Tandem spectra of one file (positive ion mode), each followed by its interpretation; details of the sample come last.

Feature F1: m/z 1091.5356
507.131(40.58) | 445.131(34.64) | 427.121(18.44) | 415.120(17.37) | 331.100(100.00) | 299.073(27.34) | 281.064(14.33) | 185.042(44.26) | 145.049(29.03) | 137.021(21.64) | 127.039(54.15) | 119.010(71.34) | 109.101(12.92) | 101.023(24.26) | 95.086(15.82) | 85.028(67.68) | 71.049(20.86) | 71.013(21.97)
Likely Soyasaponin bg, CC1=C(O)C(=O)CC(OC2CC(C)(C)CC3C4=CCC5C6(C)CCC(OC7OC(C(=O)O)C(O)C(O)C7OC7OC(CO)C(O)C(O)C7OC7OC(C)C(O)C(O)C7O)C(C)(CO)C6CCC5(C)C4(C)CCC23C)O1 or a close isomer (C54H84O21, [M+Na]+). It comes off at 4.6 min.
Chance of each structure for C54H84O21 [M+Na]+: Soyasaponin bg, CC1=C(O)C(=O)CC(OC2CC(C)(C)CC3C4=CCC5C6(C)CCC(OC7OC(C(=O)O)C(O)C(O)C7OC7OC(CO)C(O)C(O)C7OC7OC(C)C(O)C(O)C7O)C(C)(CO)C6CCC5(C)C4(C)CCC23C)O1, p=45% | not listed, p=55%
Peak assignments: m/z 445.131 C17H26NaO12+ | m/z 427.121 C17H24NaO11+ | m/z 415.120 C16H24NaO11+ | m/z 331.100 C12H20NaO9+ | m/z 299.073 C11H16NaO8+ | m/z 185.042 C6H10NaO5+ | m/z 145.049 C6H9O4+ | m/z 137.021 C5H6NaO3+ | m/z 127.039 C6H7O3+ | m/z 119.010 C5H4NaO2+ | m/z 109.101 C8H13+ | m/z 101.023 C4H5O3+ | m/z 95.086 C7H11+ | m/z 85.028 C4H5O2+ | m/z 71.049 C4H7O+ | m/z 71.013 C3H3O2+

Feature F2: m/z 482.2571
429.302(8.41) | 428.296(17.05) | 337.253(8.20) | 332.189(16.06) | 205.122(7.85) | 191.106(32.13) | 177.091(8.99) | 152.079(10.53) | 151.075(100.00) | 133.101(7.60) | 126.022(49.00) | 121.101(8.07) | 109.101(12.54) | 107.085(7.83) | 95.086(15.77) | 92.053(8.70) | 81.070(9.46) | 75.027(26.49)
Likely formula C25H39NO6S ([M+H]+, ion C25H40NO6S+). It comes off at 4.5 min.
Chance of each structure for C25H39NO6S [M+H]+: CC(=CCCC1(C)CCc2cc(O)c(C)c(C)c2O1)CCCC(C)C(=O)NCCS(=O)(=O)O (in silico), p=15% | not listed, p=85%
Peak assignments: m/z 337.253 C24H33O+ | m/z 332.189 C16H30NO4S+ | m/z 205.122 C13H17O2+ | m/z 191.106 C12H15O2+ | m/z 177.091 C11H13O2+ | m/z 151.075 C9H11O2+ | m/z 133.101 C10H13+ | m/z 126.022 C2H8NO3S+ | m/z 121.101 C9H13+ | m/z 109.101 C8H13+ | m/z 107.085 C8H11+ | m/z 95.086 C7H11+ | m/z 92.053 C3H10NS+ | m/z 81.070 C6H9+ | m/z 75.027 C3H7S+

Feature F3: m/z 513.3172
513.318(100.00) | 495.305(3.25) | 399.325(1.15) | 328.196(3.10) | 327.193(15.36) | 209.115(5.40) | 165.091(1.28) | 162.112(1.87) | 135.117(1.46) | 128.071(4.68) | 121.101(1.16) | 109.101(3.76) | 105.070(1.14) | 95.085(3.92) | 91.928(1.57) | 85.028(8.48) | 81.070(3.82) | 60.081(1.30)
Likely formula C29H46O6 ([M+Na]+, ion C29H46NaO6+). It comes off at 4.6 min.
Peak assignments: m/z 513.318 precursor | m/z 327.193 C19H28NaO3+ | m/z 209.115 C10H18NaO3+ | m/z 165.091 C10H13O2+ | m/z 135.117 C10H15+ | m/z 121.101 C9H13+ | m/z 109.101 C8H13+ | m/z 105.070 C8H9+ | m/z 95.085 C7H11+ | m/z 85.028 C4H5O2+ | m/z 81.070 C6H9+

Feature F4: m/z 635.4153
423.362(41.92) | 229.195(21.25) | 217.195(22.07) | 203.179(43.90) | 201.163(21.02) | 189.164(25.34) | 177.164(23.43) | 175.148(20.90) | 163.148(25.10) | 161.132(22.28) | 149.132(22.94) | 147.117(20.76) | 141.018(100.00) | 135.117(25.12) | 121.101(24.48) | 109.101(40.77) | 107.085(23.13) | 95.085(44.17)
Likely formula C36H58O9 ([M+H]+, ion C36H59O9+). It comes off at 4.4 min.
Chance of each structure for C36H58O9 [M+H]+: soyasapogenol B 3-O-beta-glucuronide, CC1(C)CC(O)C2(C)CCC3(C)C(=CCC4C5(C)CCC(OC6OC(C(=O)O)C(O)C(O)C6O)C(C)(CO)C5CCC43C)C2C1, p=17% | not listed, p=83%
Peak assignments: m/z 423.362 C30H47O+ | m/z 229.195 C17H25+ | m/z 217.195 C16H25+ | m/z 203.179 C15H23+ | m/z 201.163 C15H21+ | m/z 189.164 C14H21+ | m/z 177.164 C13H21+ | m/z 175.148 C13H19+ | m/z 163.148 C12H19+ | m/z 161.132 C12H17+ | m/z 149.132 C11H17+ | m/z 147.117 C11H15+ | m/z 141.018 C6H5O4+ | m/z 135.117 C10H15+ | m/z 121.101 C9H13+ | m/z 109.101 C8H13+ | m/z 107.085 C8H11+ | m/z 95.085 C7H11+

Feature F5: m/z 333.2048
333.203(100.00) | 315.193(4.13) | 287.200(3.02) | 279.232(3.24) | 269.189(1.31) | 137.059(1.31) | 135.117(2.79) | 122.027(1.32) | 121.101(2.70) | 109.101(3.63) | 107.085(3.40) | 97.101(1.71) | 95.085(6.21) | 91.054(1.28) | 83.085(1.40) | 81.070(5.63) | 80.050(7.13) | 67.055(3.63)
Losses from the precursor: CH2O2 to 287.200, CH2O2 + H2O to 269.189. Small ions: 135.117 C10H15+, 121.101 C9H13+, 109.101 C8H13+, 107.085 C8H11+, 97.101 C7H13+, 95.085 C7H11+, 91.054 C7H7+, 83.085 C6H11+, 81.070 C6H9+, 80.050 C5H6N+, 67.055 C5H7+. Commonly read as 91.054 (benzyl or tropylium), though other structures fit. Formula: undetermined. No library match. It comes off at 4.5 min.

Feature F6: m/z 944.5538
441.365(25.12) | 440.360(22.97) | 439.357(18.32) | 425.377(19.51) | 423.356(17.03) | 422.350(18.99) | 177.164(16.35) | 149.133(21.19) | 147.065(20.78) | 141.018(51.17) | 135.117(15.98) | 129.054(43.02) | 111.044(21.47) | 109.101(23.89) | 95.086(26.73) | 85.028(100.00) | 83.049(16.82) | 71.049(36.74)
Likely CC1OC(OC2C(OC3C(OC4CCC5(C)C(CCC6(C)C5CC=C5C7CC(C)(C)CC(O)C7(C)CCC56C)C4(C)C)OC(C(=O)O)C(O)C3O)OC(CO)C(O)C2O)C(O)C(O)C1O or a close isomer (C48H78O17, [M+NH4]+). It comes off at 4.5 min.
Chance of each structure for C48H78O17 [M+NH4]+: CC1OC(OC2C(OC3C(OC4CCC5(C)C(CCC6(C)C5CC=C5C7CC(C)(C)CC(O)C7(C)CCC56C)C4(C)C)OC(C(=O)O)C(O)C3O)OC(CO)C(O)C2O)C(O)C(O)C1O, p=22% | not listed, p=78%
Peak assignments: m/z 439.357 C30H47O2+ | m/z 425.377 C30H49O+ | m/z 177.164 C13H21+ | m/z 149.133 C11H17+ | m/z 147.065 C6H11O4+ | m/z 141.018 C6H5O4+ | m/z 135.117 C10H15+ | m/z 129.054 C6H9O3+ | m/z 111.044 C6H7O2+ | m/z 109.101 C8H13+ | m/z 95.086 C7H11+ | m/z 85.028 C4H5O2+ | m/z 83.049 C5H7O+ | m/z 71.049 C4H7O+

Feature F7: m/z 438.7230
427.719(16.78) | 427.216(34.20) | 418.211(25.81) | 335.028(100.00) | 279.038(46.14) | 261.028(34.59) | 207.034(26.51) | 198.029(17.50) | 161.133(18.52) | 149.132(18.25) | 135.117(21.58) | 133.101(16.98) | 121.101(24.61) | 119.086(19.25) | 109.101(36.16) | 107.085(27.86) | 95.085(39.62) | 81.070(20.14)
Small ions: 161.133 C12H17+, 149.132 C11H17+, 135.117 C10H15+, 133.101 C10H13+, 121.101 C9H13+, 119.086 C9H11+, 109.101 C8H13+, 107.085 C8H11+, 95.085 C7H11+, 81.070 C6H9+. Formula: undetermined. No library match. It comes off at 4.4 min.

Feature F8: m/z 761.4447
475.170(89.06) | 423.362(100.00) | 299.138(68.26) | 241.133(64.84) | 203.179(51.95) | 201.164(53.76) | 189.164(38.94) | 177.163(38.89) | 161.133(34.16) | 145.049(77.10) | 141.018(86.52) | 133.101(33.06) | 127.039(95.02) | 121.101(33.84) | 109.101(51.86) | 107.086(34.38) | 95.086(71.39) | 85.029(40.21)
Tentative composition C42H65O12+. This ion alone may not settle the call. It comes off at 4.6 min.
Peak assignments: m/z 423.362 C30H47O+ | m/z 203.179 C15H23+ | m/z 201.164 C15H21+ | m/z 189.164 C14H21+ | m/z 177.163 C13H21+ | m/z 161.133 C12H17+ | m/z 145.049 C6H9O4+ | m/z 141.018 C6H5O4+ | m/z 133.101 C10H13+ | m/z 127.039 C6H7O3+ | m/z 121.101 C9H13+ | m/z 109.101 C8H13+ | m/z 107.086 C8H11+ | m/z 95.086 C7H11+ | m/z 85.029 C4H5O2+

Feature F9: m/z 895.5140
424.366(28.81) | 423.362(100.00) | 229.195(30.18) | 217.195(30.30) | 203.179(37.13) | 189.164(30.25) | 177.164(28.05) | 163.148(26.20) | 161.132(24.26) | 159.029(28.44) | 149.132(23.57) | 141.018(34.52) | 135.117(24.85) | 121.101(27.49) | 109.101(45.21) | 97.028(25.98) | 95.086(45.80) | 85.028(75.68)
Small ions: 163.148 C12H19+, 161.132 C12H17+, 149.132 C11H17+, 135.117 C10H15+, 121.101 C9H13+, 109.101 C8H13+, 97.028 C5H5O2+, 95.086 C7H11+, 85.028 C4H5O2+. Formula: undetermined. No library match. It comes off at 4.4 min.

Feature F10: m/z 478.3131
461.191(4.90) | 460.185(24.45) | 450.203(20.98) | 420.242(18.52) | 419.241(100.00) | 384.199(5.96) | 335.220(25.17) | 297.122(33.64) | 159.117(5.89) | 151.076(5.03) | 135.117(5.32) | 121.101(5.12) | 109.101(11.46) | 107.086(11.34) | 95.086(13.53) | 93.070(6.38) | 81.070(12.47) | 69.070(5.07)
A weak lead: CAR 18:2;O2, C25H45NO6, [M+Na]+. It comes off at 4.5 min.
Peak assignments: m/z 419.241 C22H36NaO6+ | m/z 159.117 C12H15+ | m/z 151.076 C9H11O2+ | m/z 135.117 C10H15+ | m/z 121.101 C9H13+ | m/z 109.101 C8H13+ | m/z 107.086 C8H11+ | m/z 95.086 C7H11+ | m/z 93.070 C7H9+ | m/z 81.070 C6H9+ | m/z 69.070 C5H9+

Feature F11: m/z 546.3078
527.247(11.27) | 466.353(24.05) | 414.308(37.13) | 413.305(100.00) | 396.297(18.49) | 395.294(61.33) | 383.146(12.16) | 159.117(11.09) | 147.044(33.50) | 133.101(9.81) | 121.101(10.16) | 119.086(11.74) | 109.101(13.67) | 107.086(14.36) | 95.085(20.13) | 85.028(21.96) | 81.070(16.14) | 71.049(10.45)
Tentative composition C27H48NO8S+. This scan alone may not settle the call. It comes off at 4.4 min.

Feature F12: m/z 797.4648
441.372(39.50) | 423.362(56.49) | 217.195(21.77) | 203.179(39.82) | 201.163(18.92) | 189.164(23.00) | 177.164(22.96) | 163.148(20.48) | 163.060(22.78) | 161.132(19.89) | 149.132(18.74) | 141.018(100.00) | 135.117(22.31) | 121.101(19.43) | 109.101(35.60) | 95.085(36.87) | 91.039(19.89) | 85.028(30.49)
Tentatively Soyasaponin III, CC1(C)CC(O)C2(C)CCC3(C)C(=CCC4C5(C)CCC(OC6OC(C(=O)O)C(O)C(O)C6OC6OC(CO)C(O)C(O)C6O)C(C)(CO)C5CCC43C)C2C1 or a related isomer (C42H68O14, [M+H]+). It comes off at 4.3 min.
Chance of each structure for C42H68O14 [M+H]+: Soyasaponin III, CC1(C)CC(O)C2(C)CCC3(C)C(=CCC4C5(C)CCC(OC6OC(C(=O)O)C(O)C(O)C6OC6OC(CO)C(O)C(O)C6O)C(C)(CO)C5CCC43C)C2C1, p=29% | not listed, p=71%
Peak assignments: m/z 441.372 C30H49O2+ | m/z 423.362 C30H47O+ | m/z 217.195 C16H25+ | m/z 203.179 C15H23+ | m/z 201.163 C15H21+ | m/z 189.164 C14H21+ | m/z 177.164 C13H21+ | m/z 163.148 C12H19+ | m/z 163.060 C6H11O5+ | m/z 161.132 C12H17+ | m/z 149.132 C11H17+ | m/z 141.018 C6H5O4+ | m/z 135.117 C10H15+ | m/z 121.101 C9H13+ | m/z 109.101 C8H13+ | m/z 95.085 C7H11+ | m/z 91.039 C3H7O3+ | m/z 85.028 C4H5O2+

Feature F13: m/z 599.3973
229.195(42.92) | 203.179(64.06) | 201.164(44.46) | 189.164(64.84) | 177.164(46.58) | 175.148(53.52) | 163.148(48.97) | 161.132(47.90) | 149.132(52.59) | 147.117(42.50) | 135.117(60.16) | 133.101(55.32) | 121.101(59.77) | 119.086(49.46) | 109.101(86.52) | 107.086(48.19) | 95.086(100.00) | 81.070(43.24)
Tentatively soyasapogenol B 3-O-beta-glucuronide, CC1(C)CC(O)C2(C)CCC3(C)C(=CCC4C5(C)CCC(OC6OC(C(=O)O)C(O)C(O)C6O)C(C)(CO)C5CCC43C)C2C1 or a related isomer (C36H58O9, [M+H-2H2O]+). It comes off at 4.3 min.
Chance of each structure for C36H58O9 [M+H-2H2O]+: soyasapogenol B 3-O-beta-glucuronide, CC1(C)CC(O)C2(C)CCC3(C)C(=CCC4C5(C)CCC(OC6OC(C(=O)O)C(O)C(O)C6O)C(C)(CO)C5CCC43C)C2C1, p=24% | not listed, p=76%
Peak assignments: m/z 229.195 C17H25+ | m/z 203.179 C15H23+ | m/z 201.164 C15H21+ | m/z 189.164 C14H21+ | m/z 177.164 C13H21+ | m/z 175.148 C13H19+ | m/z 163.148 C12H19+ | m/z 161.132 C12H17+ | m/z 149.132 C11H17+ | m/z 147.117 C11H15+ | m/z 135.117 C10H15+ | m/z 133.101 C10H13+ | m/z 121.101 C9H13+ | m/z 119.086 C9H11+ | m/z 109.101 C8H13+ | m/z 107.086 C8H11+ | m/z 95.086 C7H11+ | m/z 81.070 C6H9+

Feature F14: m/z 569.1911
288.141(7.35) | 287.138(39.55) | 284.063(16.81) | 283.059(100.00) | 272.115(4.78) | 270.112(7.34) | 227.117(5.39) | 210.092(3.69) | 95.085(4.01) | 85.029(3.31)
Formula candidates: C32H29N2O8+ (92% of fragment height). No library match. It comes off at 4.6 min.

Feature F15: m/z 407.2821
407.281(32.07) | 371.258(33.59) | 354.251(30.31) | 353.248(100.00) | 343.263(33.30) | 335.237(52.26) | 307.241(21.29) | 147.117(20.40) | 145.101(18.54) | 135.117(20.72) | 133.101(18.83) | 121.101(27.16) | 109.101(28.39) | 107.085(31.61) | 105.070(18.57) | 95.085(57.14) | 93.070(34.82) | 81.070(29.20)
Small ions: 147.117 C11H15+, 145.101 C11H13+, 135.117 C10H15+, 133.101 C10H13+, 121.101 C9H13+, 109.101 C8H13+, 107.085 C8H11+, 105.070 C8H9+, 95.085 C7H11+, 93.070 C7H9+, 81.070 C6H9+. Formula: undetermined. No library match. It comes off at 4.4 min.

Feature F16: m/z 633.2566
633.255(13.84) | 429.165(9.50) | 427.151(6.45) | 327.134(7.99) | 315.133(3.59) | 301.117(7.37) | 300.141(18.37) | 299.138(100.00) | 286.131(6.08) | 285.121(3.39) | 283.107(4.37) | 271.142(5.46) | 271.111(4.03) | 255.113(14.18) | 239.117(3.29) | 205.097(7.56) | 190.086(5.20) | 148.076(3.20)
Tentative composition C33H37N4O9+. It comes off at 4.4 min.
Peak assignments: m/z 633.255 precursor | m/z 429.165 C22H25N2O7+ | m/z 427.151 C22H23N2O7+ | m/z 327.134 C18H19N2O4+ | m/z 301.117 C16H17N2O4+ | m/z 299.138 C17H19N2O3+ | m/z 283.107 C16H15N2O3+ | m/z 271.111 C20H15O+ | m/z 255.113 C15H15N2O2+ | m/z 205.097 C11H13N2O2+ | m/z 190.086 C11H12NO2+

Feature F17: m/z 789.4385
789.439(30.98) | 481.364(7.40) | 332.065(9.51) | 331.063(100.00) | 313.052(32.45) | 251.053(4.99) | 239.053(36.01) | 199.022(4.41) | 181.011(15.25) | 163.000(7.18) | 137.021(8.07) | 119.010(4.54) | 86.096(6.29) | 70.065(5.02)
Likely formula C41H66O13 ([M+Na]+, ion C41H66NaO13+). It comes off at 4.5 min.
Peak assignments: m/z 789.439 precursor | m/z 481.364 C30H50NaO3+ | m/z 331.063 C11H16NaO10+ | m/z 313.052 C11H14NaO9+ | m/z 251.053 C10H12NaO6+ | m/z 239.053 C9H12NaO6+ | m/z 199.022 C6H8NaO6+ | m/z 181.011 C6H6NaO5+ | m/z 163.000 C6H4NaO4+ | m/z 137.021 C5H6NaO3+ | m/z 119.010 C5H4NaO2+

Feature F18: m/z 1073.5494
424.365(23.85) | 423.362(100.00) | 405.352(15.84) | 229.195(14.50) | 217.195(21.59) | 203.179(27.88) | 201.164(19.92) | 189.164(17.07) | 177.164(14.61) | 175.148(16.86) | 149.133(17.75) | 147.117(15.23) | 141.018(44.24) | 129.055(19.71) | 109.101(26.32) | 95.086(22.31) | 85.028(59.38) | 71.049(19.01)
Tentatively CC1OC(OC2C(O)C(OC3CCC4(C)C(CCC5(C)C4CC=C4C6CC(C)(C)CCC6(C(=O)OC6OC(CO)C(O)C(O)C6OC6OCC(O)C(O)C6O)CCC45C)C3(C)C)OC(C(=O)O)C2O)C(O)C(O)C1O or a related isomer (C53H84O22, [M+H]+). It comes off at 4.3 min.
Peak assignments: m/z 423.362 C30H47O+ | m/z 405.352 C30H45+ | m/z 229.195 C17H25+ | m/z 217.195 C16H25+ | m/z 203.179 C15H23+ | m/z 201.164 C15H21+ | m/z 189.164 C14H21+ | m/z 177.164 C13H21+ | m/z 175.148 C13H19+ | m/z 149.133 C11H17+ | m/z 147.117 C11H15+ | m/z 141.018 C6H5O4+ | m/z 129.055 C6H9O3+ | m/z 109.101 C8H13+ | m/z 95.086 C7H11+ | m/z 85.028 C4H5O2+ | m/z 71.049 C4H7O+

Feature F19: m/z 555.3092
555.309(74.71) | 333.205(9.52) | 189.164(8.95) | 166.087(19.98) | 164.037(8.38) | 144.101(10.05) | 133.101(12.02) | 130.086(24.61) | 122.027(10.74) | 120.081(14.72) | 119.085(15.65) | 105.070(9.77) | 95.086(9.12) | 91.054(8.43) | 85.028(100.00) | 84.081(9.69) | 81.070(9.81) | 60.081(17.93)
Small ions: 133.101 C10H13+, 130.086 C6H12NO2+, 120.081 C8H10N+, 119.085 C9H11+, 105.070 C8H9+, 95.086 C7H11+, 91.054 C7H7+, 85.028 C4H5O2+, 84.081 C5H10N+, 81.070 C6H9+, 60.081 C3H10N+. Commonly read as 85.028 (the acylcarnitine marker), though other structures fit. Formula candidates: C28H47N2O7S+ (100% of fragment height). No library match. It comes off at 4.3 min.

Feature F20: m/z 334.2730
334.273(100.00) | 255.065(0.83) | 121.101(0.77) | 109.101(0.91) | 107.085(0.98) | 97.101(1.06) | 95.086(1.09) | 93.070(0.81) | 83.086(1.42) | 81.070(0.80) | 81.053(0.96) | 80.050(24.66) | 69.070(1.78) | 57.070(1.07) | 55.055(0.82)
Likely 16-pyridin-1-ium-1-ylhexadecanoic acid, O=C(O)CCCCCCCCCCCCCCC[n+]1ccccc1 or a close isomer (C21H36NO2, [M]+). It comes off at 4.4 min.
Chance of each structure for C21H36NO2 [M]+: 16-pyridin-1-ium-1-ylhexadecanoic acid, O=C(O)CCCCCCCCCCCCCCC[n+]1ccccc1, p=72% | not listed, p=28%
Peak assignments: m/z 334.273 precursor | m/z 97.101 C7H13+ | m/z 95.086 C7H11+ | m/z 83.086 C6H11+ | m/z 80.050 C5H6N+ | m/z 69.070 C5H9+ | m/z 57.070 C4H9+

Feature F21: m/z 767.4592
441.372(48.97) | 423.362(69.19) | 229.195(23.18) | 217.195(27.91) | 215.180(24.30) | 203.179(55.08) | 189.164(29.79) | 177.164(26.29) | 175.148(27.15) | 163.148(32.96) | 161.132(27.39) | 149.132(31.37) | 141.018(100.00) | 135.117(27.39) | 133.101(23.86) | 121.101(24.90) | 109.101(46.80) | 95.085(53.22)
Likely Soyasaponin IV, CC1(C)CC(O)C2(C)CCC3(C)C(=CCC4C5(C)CCC(OC6OC(C(=O)O)C(O)C(O)C6OC6OCC(O)C(O)C6O)C(C)(CO)C5CCC43C)C2C1 or a close isomer (C41H66O13, [M+H]+). It comes off at 4.4 min.
Chance of each structure for C41H66O13 [M+H]+: Soyasaponin IV, CC1(C)CC(O)C2(C)CCC3(C)C(=CCC4C5(C)CCC(OC6OC(C(=O)O)C(O)C(O)C6OC6OCC(O)C(O)C6O)C(C)(CO)C5CCC43C)C2C1, p=18% | not listed, p=82%
Peak assignments: m/z 441.372 C30H49O2+ | m/z 423.362 C30H47O+ | m/z 229.195 C17H25+ | m/z 217.195 C16H25+ | m/z 215.180 C16H23+ | m/z 203.179 C15H23+ | m/z 189.164 C14H21+ | m/z 177.164 C13H21+ | m/z 175.148 C13H19+ | m/z 163.148 C12H19+ | m/z 161.132 C12H17+ | m/z 149.132 C11H17+ | m/z 141.018 C6H5O4+ | m/z 135.117 C10H15+ | m/z 133.101 C10H13+ | m/z 121.101 C9H13+ | m/z 109.101 C8H13+ | m/z 95.085 C7H11+

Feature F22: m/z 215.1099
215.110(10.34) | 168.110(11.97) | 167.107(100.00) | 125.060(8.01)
Losses from the precursor: CH4S to 167.107. Formula candidates: C11H19O2S+ (81% of fragment height). Assuming C11H19O2S+: assigned ions: 167.107 C10H15O2+, 125.060 C7H9O2+. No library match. It comes off at 4.4 min.

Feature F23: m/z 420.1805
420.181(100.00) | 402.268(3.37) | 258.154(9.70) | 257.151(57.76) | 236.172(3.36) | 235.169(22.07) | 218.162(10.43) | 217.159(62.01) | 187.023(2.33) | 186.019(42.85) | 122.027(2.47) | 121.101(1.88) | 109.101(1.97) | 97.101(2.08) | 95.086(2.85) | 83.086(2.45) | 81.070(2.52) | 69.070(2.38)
Likely formula C20H31NO5S ([M+Na]+, ion C20H31NNaO5S+). It comes off at 4.3 min.
Peak assignments: m/z 420.181 precursor | m/z 257.151 C15H22NaO2+ | m/z 235.169 C15H23O2+ | m/z 217.159 C15H21O+ | m/z 95.086 C7H11+ | m/z 81.070 C6H9+

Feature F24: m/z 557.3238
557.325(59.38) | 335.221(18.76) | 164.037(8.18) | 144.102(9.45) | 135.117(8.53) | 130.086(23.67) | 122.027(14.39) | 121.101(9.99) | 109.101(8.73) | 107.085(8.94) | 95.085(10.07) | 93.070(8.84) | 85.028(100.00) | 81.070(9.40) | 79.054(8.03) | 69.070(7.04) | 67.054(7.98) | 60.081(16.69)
Small ions: 135.117 C10H15+, 121.101 C9H13+, 109.101 C8H13+, 107.085 C8H11+, 95.085 C7H11+, 93.070 C7H9+, 85.028 C4H5O2+, 81.070 C6H9+, 79.054 C6H7+, 69.070 C5H9+, 67.054 C5H7+, 60.081 C3H10N+. Commonly read as 85.028 (the acylcarnitine marker), though other structures fit. Formula: undetermined. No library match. It comes off at 4.6 min.

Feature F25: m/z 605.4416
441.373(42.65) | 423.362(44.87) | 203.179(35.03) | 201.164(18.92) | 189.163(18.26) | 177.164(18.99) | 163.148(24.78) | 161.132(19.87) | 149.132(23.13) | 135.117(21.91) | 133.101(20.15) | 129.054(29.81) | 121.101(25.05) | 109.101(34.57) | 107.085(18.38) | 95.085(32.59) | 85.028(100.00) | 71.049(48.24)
Likely formula C36H60O7 ([M+H]+, ion C36H61O7+). It comes off at 4.4 min.
Peak assignments: m/z 441.373 C30H49O2+ | m/z 423.362 C30H47O+ | m/z 203.179 C15H23+ | m/z 201.164 C15H21+ | m/z 189.163 C14H21+ | m/z 177.164 C13H21+ | m/z 163.148 C12H19+ | m/z 161.132 C12H17+ | m/z 149.132 C11H17+ | m/z 135.117 C10H15+ | m/z 133.101 C10H13+ | m/z 129.054 C6H9O3+ | m/z 121.101 C9H13+ | m/z 109.101 C8H13+ | m/z 107.085 C8H11+ | m/z 95.085 C7H11+ | m/z 85.028 C4H5O2+ | m/z 71.049 C4H7O+

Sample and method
Source: Mus musculus
Acquired on: Q Exactive
Preparation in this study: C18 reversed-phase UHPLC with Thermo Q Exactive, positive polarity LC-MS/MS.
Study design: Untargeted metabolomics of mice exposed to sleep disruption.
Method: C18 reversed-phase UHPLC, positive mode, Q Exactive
Strain: C57BL/6N
Treatment: sleep disruption (group not specified)
Dataset: ONR MouseStudy
